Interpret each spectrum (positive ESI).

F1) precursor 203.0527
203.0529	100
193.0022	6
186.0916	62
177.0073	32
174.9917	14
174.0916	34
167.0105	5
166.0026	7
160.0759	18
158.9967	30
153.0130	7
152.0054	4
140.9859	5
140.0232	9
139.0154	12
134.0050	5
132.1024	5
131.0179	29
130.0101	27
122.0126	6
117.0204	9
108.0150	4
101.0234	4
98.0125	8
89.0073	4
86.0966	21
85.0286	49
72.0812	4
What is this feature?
No annotation. Retention time: 216 s.

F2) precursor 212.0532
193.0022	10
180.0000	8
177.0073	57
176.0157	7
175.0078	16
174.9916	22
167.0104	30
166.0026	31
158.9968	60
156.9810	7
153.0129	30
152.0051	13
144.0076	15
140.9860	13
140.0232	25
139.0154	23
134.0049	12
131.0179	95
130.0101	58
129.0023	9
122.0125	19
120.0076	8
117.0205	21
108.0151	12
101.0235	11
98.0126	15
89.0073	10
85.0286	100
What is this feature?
The ion is C7H11NNaO5+. This ion alone may not settle the call. Some main peaks are unassigned, so the spectrum may be mixed. Retention time: 216 s.

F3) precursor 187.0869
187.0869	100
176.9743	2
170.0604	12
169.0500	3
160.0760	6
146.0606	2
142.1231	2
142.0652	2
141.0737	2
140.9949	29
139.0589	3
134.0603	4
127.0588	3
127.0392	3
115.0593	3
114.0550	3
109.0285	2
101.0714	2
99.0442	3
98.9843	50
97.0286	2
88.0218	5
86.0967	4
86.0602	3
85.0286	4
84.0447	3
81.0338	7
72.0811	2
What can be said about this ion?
Losses from the precursor: NH3 to 170.0604, HCN to 160.0760. Small ions: 81.0338 C5H5O+. Retention time: 217 s.

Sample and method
Species: Solanum lycopersicum
Instrument: Q Exactive
Study design: Untargeted LC-MS profiling of tomato (Solanum lycopersicum) tissues, seedlings, soil and endophytic fungi (Ampelomyces, Penicillium). The design compares plant parts and seedling stages.
Preparation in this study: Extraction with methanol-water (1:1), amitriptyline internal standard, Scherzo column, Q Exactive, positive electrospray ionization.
Sample metadata: method: Scherzo column, positive ESI, Q Exactive; material: Endocarp; extract: methanol-water (1:1)
Title: Tomato Endophyte Positive Mode
MassIVE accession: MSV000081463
